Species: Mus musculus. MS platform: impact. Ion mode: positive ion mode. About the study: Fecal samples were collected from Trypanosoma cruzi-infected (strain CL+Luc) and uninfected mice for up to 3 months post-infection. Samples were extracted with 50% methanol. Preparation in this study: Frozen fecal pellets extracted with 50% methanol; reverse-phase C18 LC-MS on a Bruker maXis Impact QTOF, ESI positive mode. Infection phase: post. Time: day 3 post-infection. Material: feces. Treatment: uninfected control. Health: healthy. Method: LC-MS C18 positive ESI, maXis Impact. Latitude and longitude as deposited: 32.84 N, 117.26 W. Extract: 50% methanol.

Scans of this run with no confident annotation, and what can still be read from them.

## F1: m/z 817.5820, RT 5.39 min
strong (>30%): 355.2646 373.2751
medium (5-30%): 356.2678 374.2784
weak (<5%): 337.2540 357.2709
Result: Ion formula probably C48H81O10+.

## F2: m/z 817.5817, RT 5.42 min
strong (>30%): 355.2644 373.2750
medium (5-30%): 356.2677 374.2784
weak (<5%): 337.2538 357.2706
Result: Ion formula C48H81O10+; adduct and structure open. A better scan would help confirm this.

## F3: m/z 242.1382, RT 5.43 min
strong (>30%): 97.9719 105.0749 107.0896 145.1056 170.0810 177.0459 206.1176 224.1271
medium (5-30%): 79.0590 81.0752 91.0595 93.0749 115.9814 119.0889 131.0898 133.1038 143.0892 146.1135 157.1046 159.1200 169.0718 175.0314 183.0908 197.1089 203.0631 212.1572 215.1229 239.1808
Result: Ion formula probably C12H20NO4+. A better scan would help confirm this. Much of the strong signal is not assigned to this ion.

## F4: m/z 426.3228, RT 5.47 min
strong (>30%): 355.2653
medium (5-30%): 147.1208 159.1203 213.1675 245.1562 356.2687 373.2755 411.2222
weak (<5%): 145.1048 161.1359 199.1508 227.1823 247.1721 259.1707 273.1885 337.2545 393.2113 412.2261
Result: Likely cholic acid, CC(CCC(=O)O)C1CCC2C3C(O)CC4CC(O)CCC4(C)C3CC(O)C12C or a close isomer (C24H40O5, [M+NH4]+). A better scan would help confirm this.
Possible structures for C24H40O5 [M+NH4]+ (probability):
- cholic acid, CC(CCC(=O)O)C1CCC2C3C(O)CC4CC(O)CCC4(C)C3CC(O)C12C (0.10)
- 1,3,12-Trihydroxycholan-24-oic acid, CC(CCC(=O)O)C1CCC2C3CCC4CC(O)CC(O)C4(C)C3CC(O)C12C (0.05)
- CC(CCC(=O)O)C1CC(O)C2C3CCC4CC(O)CCC4(C)C3C(O)CC12C (0.03)
- something else (0.82)
Annotated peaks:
- m/z 199.1508 C15H19+
- m/z 213.1675 C16H21+
- m/z 337.2545 C24H33O+ (loss of H11NO4)
- m/z 355.2653 C24H35O2+ (loss of H9NO3)
- m/z 373.2755 C24H37O3+ (loss of 2 H2O + NH3)

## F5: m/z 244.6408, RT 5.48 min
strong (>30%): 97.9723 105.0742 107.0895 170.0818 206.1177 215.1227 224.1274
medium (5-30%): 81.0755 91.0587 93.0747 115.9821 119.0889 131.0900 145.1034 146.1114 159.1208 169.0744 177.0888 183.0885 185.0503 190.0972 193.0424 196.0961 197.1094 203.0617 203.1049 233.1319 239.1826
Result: Unassigned.

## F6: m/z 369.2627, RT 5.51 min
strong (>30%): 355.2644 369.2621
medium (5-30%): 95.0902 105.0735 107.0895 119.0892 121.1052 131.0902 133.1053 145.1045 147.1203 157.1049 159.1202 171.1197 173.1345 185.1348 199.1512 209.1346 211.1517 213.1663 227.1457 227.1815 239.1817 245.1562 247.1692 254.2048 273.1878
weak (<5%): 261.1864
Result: Ion formula probably C21H37O5+. Another ion of the same compound would help confirm this. Much of the strong signal is not assigned to this ion.

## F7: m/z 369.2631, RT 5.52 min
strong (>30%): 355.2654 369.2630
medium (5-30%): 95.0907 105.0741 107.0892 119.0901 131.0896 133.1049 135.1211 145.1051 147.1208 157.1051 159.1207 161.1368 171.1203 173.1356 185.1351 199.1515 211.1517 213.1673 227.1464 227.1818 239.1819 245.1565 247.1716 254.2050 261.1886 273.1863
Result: Ion formula probably C21H37O5+. Another ion of the same compound would help confirm this. Much of the strong signal is not assigned to this ion.

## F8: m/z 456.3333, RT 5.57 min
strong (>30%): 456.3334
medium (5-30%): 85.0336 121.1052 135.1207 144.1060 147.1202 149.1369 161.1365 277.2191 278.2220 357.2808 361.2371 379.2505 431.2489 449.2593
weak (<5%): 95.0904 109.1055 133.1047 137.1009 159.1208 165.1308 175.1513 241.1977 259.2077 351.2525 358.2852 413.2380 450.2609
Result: Ion formula probably C25H46NO6+.

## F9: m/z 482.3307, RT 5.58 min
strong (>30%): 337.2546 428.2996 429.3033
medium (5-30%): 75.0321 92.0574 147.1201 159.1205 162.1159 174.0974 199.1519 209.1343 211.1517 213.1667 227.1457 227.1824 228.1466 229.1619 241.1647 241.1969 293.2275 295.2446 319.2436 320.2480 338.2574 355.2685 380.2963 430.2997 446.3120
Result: [M+H]+ of C27H47NO4S; best candidate, uncertain: CSCCNC(=O)CCC(C)C1CCC2C3C(O)CC4CC(O)CCC4(C)C3CC(O)C12C.
Possible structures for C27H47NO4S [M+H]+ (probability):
- CSCCNC(=O)CCC(C)C1CCC2C3C(O)CC4CC(O)CCC4(C)C3CC(O)C12C (0.52)
- CSCCNC(=O)CCC(C)C1CCC2C3C(O)C(O)C4CC(O)CCC4(C)C3CCC12C (0.09)
- something else (0.39)
Annotated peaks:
- m/z 174.0974 C8H16NOS+
- m/z 209.1343 C16H17+
- m/z 211.1517 C16H19+
- m/z 213.1667 C16H21+
- m/z 227.1457 C16H19O+
- m/z 227.1824 C17H23+
- m/z 229.1619 C16H21O+
- m/z 241.1647 C14H25OS+
- m/z 241.1969 C18H25+
- m/z 319.2436 C24H31+
- m/z 337.2546 C24H33O+
- m/z 446.3120 C27H44NO2S+ (loss of 2 H2O)

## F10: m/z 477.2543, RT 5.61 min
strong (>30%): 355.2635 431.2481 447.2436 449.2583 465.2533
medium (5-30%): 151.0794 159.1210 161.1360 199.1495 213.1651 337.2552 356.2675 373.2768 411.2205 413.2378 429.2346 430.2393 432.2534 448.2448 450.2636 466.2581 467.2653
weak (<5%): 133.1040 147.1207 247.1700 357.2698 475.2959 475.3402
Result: Candidate ion formulas, none certain: C25H38N2O5P+ 0.09.

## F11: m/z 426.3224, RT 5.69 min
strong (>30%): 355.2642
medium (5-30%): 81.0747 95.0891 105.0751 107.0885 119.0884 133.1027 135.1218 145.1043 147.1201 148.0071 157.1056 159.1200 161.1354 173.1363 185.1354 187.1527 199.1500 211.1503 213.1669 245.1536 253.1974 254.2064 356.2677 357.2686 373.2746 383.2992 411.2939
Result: Ion formula C24H44NO5+; adduct and structure open. A better scan would help confirm this.

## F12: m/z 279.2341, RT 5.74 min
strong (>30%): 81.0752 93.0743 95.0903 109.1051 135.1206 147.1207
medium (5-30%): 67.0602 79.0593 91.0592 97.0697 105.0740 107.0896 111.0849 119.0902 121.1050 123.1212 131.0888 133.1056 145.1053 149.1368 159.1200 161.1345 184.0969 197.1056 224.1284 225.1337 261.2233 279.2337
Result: Ion formula C18H31O2+; adduct and structure open. Much of the strong signal is not assigned to this ion.

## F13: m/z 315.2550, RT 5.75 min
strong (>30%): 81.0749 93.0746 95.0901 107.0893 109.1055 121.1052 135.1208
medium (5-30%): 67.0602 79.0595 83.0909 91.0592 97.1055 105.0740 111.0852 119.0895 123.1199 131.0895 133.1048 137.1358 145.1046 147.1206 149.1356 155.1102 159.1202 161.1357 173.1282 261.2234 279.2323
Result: Ion C18H35O4+, likely [M+H]+ of C18H34O4; structure open. Much of the strong signal is not assigned to this ion.

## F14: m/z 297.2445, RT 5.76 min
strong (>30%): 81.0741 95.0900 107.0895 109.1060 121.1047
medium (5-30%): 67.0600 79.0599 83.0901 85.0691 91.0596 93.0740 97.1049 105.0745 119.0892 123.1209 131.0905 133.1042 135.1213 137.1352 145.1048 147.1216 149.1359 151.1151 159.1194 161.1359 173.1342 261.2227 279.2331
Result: Ion formula C18H33O3+; adduct and structure open. A better scan would help confirm this. Much of the strong signal is not assigned to this ion.

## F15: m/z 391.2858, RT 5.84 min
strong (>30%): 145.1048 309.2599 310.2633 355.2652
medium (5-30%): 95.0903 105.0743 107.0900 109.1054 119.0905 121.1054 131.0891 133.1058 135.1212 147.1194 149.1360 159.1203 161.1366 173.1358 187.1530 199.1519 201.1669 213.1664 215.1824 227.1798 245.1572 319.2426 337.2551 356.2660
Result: Ion formula C24H39O4+; adduct and structure open. A better scan would help confirm this.

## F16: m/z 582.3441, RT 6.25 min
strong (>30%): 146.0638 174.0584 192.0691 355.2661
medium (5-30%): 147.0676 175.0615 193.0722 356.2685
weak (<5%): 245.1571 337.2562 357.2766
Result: Ion formula C34H48NO7+; adduct and structure open. A better scan would help confirm this. Much of the strong signal is not assigned to this ion.

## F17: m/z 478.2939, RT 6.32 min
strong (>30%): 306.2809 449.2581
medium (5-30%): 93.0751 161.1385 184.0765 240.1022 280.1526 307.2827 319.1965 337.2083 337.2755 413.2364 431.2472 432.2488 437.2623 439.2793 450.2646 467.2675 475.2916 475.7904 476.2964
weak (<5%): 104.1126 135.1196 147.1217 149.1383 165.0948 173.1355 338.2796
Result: Ion formula probably C23H45NO7P+. Likely class: Glycerophospholipids.
Annotated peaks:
- m/z 240.1022 C8H19NO5P+
- m/z 306.2809 C20H36NO+
- m/z 337.2755 C21H37O3+
- m/z 413.2364 C21H36NO5P+•
- m/z 431.2472 C21H38NO6P+•
- m/z 450.2646 C21H41NO7P+ (loss of C2H4)

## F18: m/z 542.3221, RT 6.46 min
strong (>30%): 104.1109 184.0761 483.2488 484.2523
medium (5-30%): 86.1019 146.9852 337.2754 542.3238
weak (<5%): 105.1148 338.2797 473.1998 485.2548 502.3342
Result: Ion formula C26H50NNaO7P+; adduct and structure open. A better scan would help confirm this.

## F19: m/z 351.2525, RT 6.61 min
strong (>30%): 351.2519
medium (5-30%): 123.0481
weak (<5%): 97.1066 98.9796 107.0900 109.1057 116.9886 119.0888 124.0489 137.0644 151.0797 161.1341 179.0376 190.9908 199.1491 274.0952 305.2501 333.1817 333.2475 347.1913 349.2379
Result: Ion formula C19H36NaO4+; adduct and structure open. Another ion of the same compound would help confirm this.
